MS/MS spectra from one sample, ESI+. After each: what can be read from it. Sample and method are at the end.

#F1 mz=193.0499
• 101.0378 ... 0.99 "C8H5+ loss of C2H4O4"
• 102.0460 ... 0.86 "C8H6+•"
• 103.0543 ... 0.72 "C8H7+ loss of C2H2O4"
• 104.0611 ... 0.14 "C8H8+•"
• 105.0340 ... 0.29 "C7H5O+ loss of C3H4O3"
• 105.0695 ... 0.68 "C8H9+ loss of C2O4"
• 107.0133 ... 0.05
• 107.0490 ... 0.17 "C7H7O+ loss of C3H2O3"
• 107.0705 ... 0.16
• 116.0253 ... 0.14
• 118.0415 ... 0.84 "C8H6O+•"
• 119.0472 ... 1.00
• 130.0803 ... 0.07
• 131.0473 ... 0.48
• 132.0378 ... 0.28
• 132.0536 ... 0.06
• 162.0344 ... 0.18
Interpretation: Ion C10H9O4+, likely [M+H]+ of C10H8O4; structure open. Retention time: 3.2 min.
Ranked candidates for C10H8O4 [M+H]+: 4-[(E)-2-carboxyethenyl]benzoic acid, O=C(O)C=Cc1ccc(C(=O)O)cc1 (0.07); cubane-1,4-dicarboxylic acid, O=C(O)C12C3C4C1C1C2C3C41C(=O)O (0.04); not listed (0.89)

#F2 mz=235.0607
• 101.0377 ... 0.20 "C8H5+"
• 102.0460 ... 0.07
• 103.0534 ... 0.27 "C8H7+"
• 119.0485 ... 0.15 "C8H7O+"
• 123.0436 ... 0.02
• 129.0327 ... 0.34 "C9H5O+"
• 131.0479 ... 1.00 "C9H7O+"
• 147.0422 ... 0.09
• 175.0388 ... 0.42 "C10H7O3+ loss of C2H4O2"
Interpretation: Ion C12H11O5+, likely [M+H]+ of C12H10O5; structure open. Retention time: 3.2 min.

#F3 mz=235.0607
• 101.0381 ... 0.28 "C8H5+"
• 102.0454 ... 0.12 "C8H6+•"
• 103.0532 ... 0.25 "C8H7+"
• 104.0606 ... 0.02
• 107.0489 ... 0.02
• 115.0537 ... 0.06 "C9H7+"
• 116.0621 ... 0.03
• 118.0416 ... 0.02
• 119.0485 ... 0.14 "C8H7O+"
• 129.0322 ... 0.29 "C9H5O+"
• 131.0484 ... 1.00 "C9H7O+"
• 145.0267 ... 0.04
• 147.0427 ... 0.07 "C9H7O2+ loss of C3H4O3"
• 164.0467 ... 0.06
• 175.0387 ... 0.39 "C10H7O3+ loss of C2H4O2"
• 202.1105 ... 0.03
Interpretation: Ion C12H11O5+, likely [M+H]+ of C12H10O5; structure open. Retention time: 3.2 min.

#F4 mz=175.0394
• 101.0385 ... 0.57 "C8H5+ loss of C2H2O3"
• 102.0451 ... 1.00 "C8H6+•"
• 103.0525 ... 0.32
• 104.0478 ... 0.11
• 105.0318 ... 0.12
• 105.0695 ... 0.15
• 115.0543 ... 0.37
• 116.0588 ... 0.06
• 118.0665 ... 0.08
• 119.0537 ... 0.03
• 128.0482 ... 0.02
• 129.0340 ... 0.17 "C9H5O+ loss of CH2O2"
• 130.0429 ... 0.05
• 130.0638 ... 0.13
• 131.0473 ... 0.97
• 131.0723 ... 0.08
• 132.0576 ... 0.06
• 133.1005 ... 0.11
• 157.0836 ... 0.15
Interpretation: Best ion formula, uncertain: C10H7O3+. May be an in-source fragment. Retention time: 3.3 min.

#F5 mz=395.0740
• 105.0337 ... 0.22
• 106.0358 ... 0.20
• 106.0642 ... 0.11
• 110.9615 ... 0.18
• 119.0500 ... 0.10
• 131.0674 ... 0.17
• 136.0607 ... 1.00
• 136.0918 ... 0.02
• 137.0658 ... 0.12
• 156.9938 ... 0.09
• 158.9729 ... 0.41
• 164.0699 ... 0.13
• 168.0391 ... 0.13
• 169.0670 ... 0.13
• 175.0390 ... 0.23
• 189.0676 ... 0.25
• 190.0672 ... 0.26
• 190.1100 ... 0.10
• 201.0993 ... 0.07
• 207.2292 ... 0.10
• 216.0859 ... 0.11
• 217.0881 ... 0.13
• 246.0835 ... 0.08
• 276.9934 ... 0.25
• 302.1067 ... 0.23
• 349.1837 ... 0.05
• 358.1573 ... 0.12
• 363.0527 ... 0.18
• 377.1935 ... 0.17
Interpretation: The ion is C16H20KO9+. This ion alone may not settle the call. Much of the strong signal is not assigned to this ion. Retention time: 3.3 min.

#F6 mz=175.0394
• 101.0375 ... 0.53 "C8H5+ loss of C2H2O3"
• 102.0452 ... 0.86 "C8H6+•"
• 103.0523 ... 0.15
• 105.0694 ... 0.14
• 115.0539 ... 0.43
• 116.0625 ... 0.09
• 117.0689 ... 0.15
• 119.0461 ... 0.05
• 128.0481 ... 0.17
• 128.0632 ... 0.10
• 129.0358 ... 0.11
• 131.0487 ... 1.00 "C9H7O+ loss of CO2"
• 131.0740 ... 0.09
• 142.0754 ... 0.07
• 155.0486 ... 0.08
Interpretation: Best ion formula, uncertain: C10H7O3+. This spectrum alone may not be enough to confirm it. Retention time: 3.3 min.

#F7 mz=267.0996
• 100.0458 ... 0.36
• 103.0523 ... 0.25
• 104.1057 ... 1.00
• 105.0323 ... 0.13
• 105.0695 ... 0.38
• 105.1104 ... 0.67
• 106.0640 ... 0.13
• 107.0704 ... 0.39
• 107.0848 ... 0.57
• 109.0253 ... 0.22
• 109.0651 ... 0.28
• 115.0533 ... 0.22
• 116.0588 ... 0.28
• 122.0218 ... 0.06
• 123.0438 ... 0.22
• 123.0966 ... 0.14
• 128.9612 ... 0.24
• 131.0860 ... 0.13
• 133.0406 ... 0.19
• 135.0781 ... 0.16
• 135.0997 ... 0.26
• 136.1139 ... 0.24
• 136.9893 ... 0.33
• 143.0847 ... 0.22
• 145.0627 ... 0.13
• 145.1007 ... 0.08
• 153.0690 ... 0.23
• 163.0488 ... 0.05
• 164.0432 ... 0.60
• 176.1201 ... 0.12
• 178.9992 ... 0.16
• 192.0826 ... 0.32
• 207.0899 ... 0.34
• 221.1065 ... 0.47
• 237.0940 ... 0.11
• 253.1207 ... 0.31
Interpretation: By mass alone: 145.1007 C11H13+, 143.0847 C11H11+, 131.0860 C10H11+, 123.0438 C7H7O2+, 115.0533 C9H7+, 109.0651 C7H9O+, 107.0848 C8H11+, 107.0704 C4H11O3+, 106.0640 C7H8N+, 105.0695 C8H9+, 104.1057 C5H14NO+. Commonly read as 104.1057 (choline), though other structures fit. Formula: undetermined. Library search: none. Retention time: 3.3 min.

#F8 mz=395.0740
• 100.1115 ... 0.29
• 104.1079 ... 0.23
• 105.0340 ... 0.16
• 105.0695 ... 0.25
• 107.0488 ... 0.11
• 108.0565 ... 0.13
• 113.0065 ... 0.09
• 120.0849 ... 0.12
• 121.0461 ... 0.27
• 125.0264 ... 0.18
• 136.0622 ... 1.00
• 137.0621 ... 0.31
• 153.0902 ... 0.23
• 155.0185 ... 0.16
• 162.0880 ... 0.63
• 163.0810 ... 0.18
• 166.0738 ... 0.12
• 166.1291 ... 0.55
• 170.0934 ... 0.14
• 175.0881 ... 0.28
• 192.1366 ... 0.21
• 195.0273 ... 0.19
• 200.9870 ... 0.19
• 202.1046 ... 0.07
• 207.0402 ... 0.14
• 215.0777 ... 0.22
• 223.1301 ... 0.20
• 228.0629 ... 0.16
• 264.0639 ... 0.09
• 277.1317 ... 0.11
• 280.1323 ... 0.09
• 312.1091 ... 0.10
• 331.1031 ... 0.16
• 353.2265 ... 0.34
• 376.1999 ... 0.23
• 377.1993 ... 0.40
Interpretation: Best ion formula, uncertain: C16H20KO9+. This ion alone may not settle the call. Much of the strong signal is not assigned to this ion. Retention time: 3.3 min.

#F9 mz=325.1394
• 105.0305 ... 0.05
• 105.0695 ... 0.04
• 106.0639 ... 0.04
• 109.0398 ... 0.03
• 111.0452 ... 0.04
• 114.9473 ... 0.05
• 116.0500 ... 0.19 "C8H6N+"
• 117.0296 ... 0.03
• 118.0645 ... 0.66 "C8H8N+"
• 120.0781 ... 0.04
• 121.0651 ... 0.04 "C8H9O+"
• 122.9518 ... 0.02
• 129.0673 ... 0.02
• 131.0583 ... 0.04
• 137.0568 ... 0.06
• 140.9625 ... 0.03
• 145.0755 ... 0.19 "C9H9N2+"
• 146.0817 ... 0.03
• 147.0528 ... 0.05
• 147.0914 ... 0.57 "C9H11N2+"
• 153.0619 ... 0.03
• 158.0850 ... 0.03
• 161.0593 ... 0.03
• 161.0725 ... 0.03
• 162.0780 ... 0.13 "C9H10N2O+•"
• 163.0838 ... 0.04
• 173.0698 ... 0.49 "C10H9N2O+"
• 175.0854 ... 0.07 "C10H11N2O+"
• 187.0823 ... 0.05
• 191.0806 ... 1.00 "C10H11N2O2+"
• 212.0478 ... 0.04
• 215.1163 ... 0.04
• 227.0789 ... 0.04
• 242.0974 ... 0.02
• 307.0965 ... 0.03
Interpretation: Best ion formula, uncertain: C15H21N2O6+. Retention time: 3.3 min.
Ranked candidates for C15H20N2O6 [M+H]+: Quinoxalinedione + 2Methyl +, Cc1cc2[nH]c(=O)c(=O)n(CC(O)C(O)C(O)CO)c2cc1C (0.27); Cc1cc2[nH]c(=O)c(=O)n(C(O)C(O)C(O)CCO)c2cc1C (in silico) (0.08); not listed (0.65)

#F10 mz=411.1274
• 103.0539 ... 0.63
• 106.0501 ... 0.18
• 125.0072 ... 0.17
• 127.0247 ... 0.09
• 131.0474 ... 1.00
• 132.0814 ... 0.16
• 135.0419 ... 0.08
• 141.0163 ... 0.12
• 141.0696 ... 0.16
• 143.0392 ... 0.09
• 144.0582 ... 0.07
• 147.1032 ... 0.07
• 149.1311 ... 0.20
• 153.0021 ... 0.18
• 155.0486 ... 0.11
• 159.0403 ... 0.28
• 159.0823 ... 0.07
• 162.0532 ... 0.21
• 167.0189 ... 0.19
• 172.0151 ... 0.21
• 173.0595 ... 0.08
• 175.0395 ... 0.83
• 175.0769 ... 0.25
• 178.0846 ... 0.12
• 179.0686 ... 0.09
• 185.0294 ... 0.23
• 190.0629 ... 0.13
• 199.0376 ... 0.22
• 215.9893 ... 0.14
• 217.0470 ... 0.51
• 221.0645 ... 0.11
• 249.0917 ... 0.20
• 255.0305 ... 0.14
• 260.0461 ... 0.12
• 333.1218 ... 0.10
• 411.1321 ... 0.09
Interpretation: By mass alone: 149.1311 C11H17+, 141.0696 C11H9+, 106.0501 C3H8NO3+, 103.0539 C8H7+. Formula: undetermined. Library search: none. Retention time: 3.4 min.

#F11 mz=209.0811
• 102.0470 ... 0.07
• 103.0535 ... 1.00 "C8H7+"
• 105.0314 ... 0.05
• 105.0698 ... 0.06 "C8H9+"
• 106.0420 ... 0.04
• 107.0475 ... 0.09
• 115.0520 ... 0.04
• 120.0570 ... 0.03
• 121.0650 ... 0.31 "C8H9O+ loss of C3H4O3"
• 122.0348 ... 0.03
• 131.0482 ... 0.15 "C9H7O+ loss of C2H6O3"
• 132.0537 ... 0.04
• 134.0359 ... 0.05
• 149.0594 ... 0.04
Interpretation: Ion C11H13O4+, likely [M+H]+ of C11H12O4; structure open. Retention time: 3.4 min.

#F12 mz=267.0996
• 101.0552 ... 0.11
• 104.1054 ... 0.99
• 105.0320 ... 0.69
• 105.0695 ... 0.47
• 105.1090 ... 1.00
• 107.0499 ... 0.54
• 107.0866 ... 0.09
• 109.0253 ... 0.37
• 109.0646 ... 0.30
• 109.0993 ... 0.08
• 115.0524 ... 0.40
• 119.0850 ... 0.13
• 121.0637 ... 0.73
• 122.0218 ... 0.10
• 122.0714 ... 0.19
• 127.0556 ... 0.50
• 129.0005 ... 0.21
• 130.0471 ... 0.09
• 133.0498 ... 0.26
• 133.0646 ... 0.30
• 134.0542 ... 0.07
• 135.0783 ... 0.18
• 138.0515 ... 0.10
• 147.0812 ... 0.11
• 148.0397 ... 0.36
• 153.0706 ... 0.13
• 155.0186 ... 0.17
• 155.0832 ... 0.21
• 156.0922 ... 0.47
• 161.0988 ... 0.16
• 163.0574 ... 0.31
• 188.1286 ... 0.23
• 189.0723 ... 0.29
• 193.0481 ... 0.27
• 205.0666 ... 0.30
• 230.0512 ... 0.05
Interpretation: Best ion formula, uncertain: C15H16NaO3+. This scan alone may not settle the call. Retention time: 3.4 min.

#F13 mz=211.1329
• 103.0523 ... 0.16
• 105.0696 ... 1.00 "C8H9+"
• 107.0828 ... 0.19
• 108.0455 ... 0.03
• 109.0637 ... 0.77 "C7H9O+"
• 109.1012 ... 0.07 "C8H13+"
• 111.0802 ... 0.17 "C7H11O+"
• 115.0533 ... 0.41 "C9H7+ loss of C3H12O3"
• 119.0425 ... 0.30
• 120.0441 ... 0.14
• 133.0526 ... 0.12
• 154.0783 ... 0.08
• 168.0571 ... 0.19
Interpretation: Ion C12H19O3+, likely [M+H]+ of C12H18O3; structure open. Retention time: 3.5 min.
Ranked candidates for C12H18O3 [M+H]+: Jasmonic acid, CCC=CCC1C(=O)CCC1CC(=O)O (0.29); not listed (0.71)

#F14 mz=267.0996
• 101.0060 ... 0.17
• 103.0523 ... 0.17
• 104.1052 ... 1.00
• 105.0334 ... 0.60 "C7H5O+"
• 105.0685 ... 0.33
• 105.1085 ... 0.13
• 107.0480 ... 0.16 "C7H7O+"
• 107.0848 ... 0.19 "C8H11+"
• 108.0529 ... 0.07
• 109.0651 ... 0.13 "C7H9O+"
• 111.0812 ... 0.30
• 116.0597 ... 0.24
• 117.0694 ... 0.23 "C9H9+"
• 119.0839 ... 0.17
• 120.0408 ... 0.19
• 121.0649 ... 0.17 "C8H9O+"
• 122.0588 ... 0.12
• 125.0575 ... 0.19 "C5H10NaO2+"
• 131.0820 ... 0.10
• 133.1006 ... 0.11
• 135.0781 ... 0.23 "C7H12NaO+"
• 137.0581 ... 0.32
• 141.0696 ... 0.13 "C11H9+"
• 143.0838 ... 0.21
• 147.0790 ... 0.03
• 149.0932 ... 0.18
• 151.0370 ... 0.12 "C6H8NaO3+"
• 151.0753 ... 0.23 "C9H11O2+"
• 153.0662 ... 0.10
• 156.0896 ... 0.19
• 164.0432 ... 0.14
• 165.0677 ... 0.09
• 178.0246 ... 0.16
• 185.0955 ... 0.23 "C13H13O+ loss of C2H3NaO2"
Interpretation: Best ion formula, uncertain: C15H16NaO3+. This scan alone may not settle the call. Retention time: 3.5 min.

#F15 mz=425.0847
• 109.0643 ... 1.00 "C7H9O+"
• 120.0781 ... 0.16
• 122.0662 ... 0.10
• 127.0740 ... 0.24 "C7H11O2+"
• 130.0664 ... 0.17
• 135.0781 ... 0.19
• 137.0577 ... 0.08
• 143.0806 ... 0.14
• 143.9420 ... 0.15
• 145.0724 ... 0.16
• 151.0752 ... 0.06 "C9H11O2+"
• 155.0698 ... 0.49 "C8H11O3+"
• 157.0022 ... 0.08
• 158.0975 ... 0.07
• 160.0737 ... 0.05
• 170.0982 ... 0.08
• 171.0779 ... 0.34 "C7H16KO2+"
• 174.0566 ... 0.22
• 175.0457 ... 0.04
• 182.0930 ... 0.11 "C10H14O3+•"
• 215.1004 ... 0.11
• 215.1170 ... 0.04
• 226.0816 ... 0.04
• 229.9776 ... 0.04
• 243.1346 ... 0.06
• 248.0434 ... 0.06
• 251.0532 ... 0.09
• 260.0178 ... 0.09
• 261.0334 ... 0.10
• 282.0741 ... 0.08
• 305.1005 ... 0.20 "C16H17O6+"
• 318.0244 ... 0.12
• 341.1489 ... 0.08
• 366.0438 ... 0.06
Interpretation: Best ion formula, uncertain: C17H22KO10+. This ion alone may not settle the call. Retention time: 3.5 min.

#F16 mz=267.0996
• 103.0525 ... 0.45
• 104.1050 ... 0.28
• 105.0330 ... 1.00 "C7H5O+"
• 105.0700 ... 0.38 "C8H9+"
• 105.1088 ... 0.53
• 107.0831 ... 0.34
• 109.0630 ... 0.33 "C5H10NaO+"
• 110.9742 ... 0.21
• 111.0853 ... 0.07
• 115.0546 ... 0.26 "C9H7+"
• 116.0588 ... 0.22
• 121.0271 ... 0.27 "C7H5O2+"
• 121.0642 ... 0.24 "C8H9O+"
• 122.0714 ... 0.26 "C8H10O+•"
• 123.0551 ... 0.11
• 123.1152 ... 0.25
• 128.0598 ... 0.24
• 131.0846 ... 0.31 "C10H11+"
• 137.0573 ... 0.28 "C6H10NaO2+"
• 145.0638 ... 0.15 "C10H9O+"
• 145.0987 ... 0.15
• 148.1130 ... 0.13
• 150.0276 ... 0.34
• 154.0773 ... 0.27 "C12H10+•"
• 158.0723 ... 0.14 "C11H10O+•"
• 160.0518 ... 0.10
• 161.0725 ... 0.13
• 161.1339 ... 0.13
• 165.0147 ... 0.25
• 166.0642 ... 0.19
• 166.1091 ... 0.18
• 173.0960 ... 0.35 "C12H13O+ loss of C3H3NaO2"
• 179.0779 ... 0.29
• 193.0481 ... 0.07
• 219.0998 ... 0.10 "C13H15O3+ loss of C2HNa"
Interpretation: Best ion formula, uncertain: C15H16NaO3+. Retention time: 3.5 min.

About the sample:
Organism or sample type: Oldenlandia diffusa
Instrument: 6545 Q-TOF LC/MS
Preparation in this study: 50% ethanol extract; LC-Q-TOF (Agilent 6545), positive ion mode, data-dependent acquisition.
Extract: 50% ethanol
Material: herbal medicine (traditional Chinese medicine) extract
Study: TCM BHSSC 50% EtOH extract Positive ion data
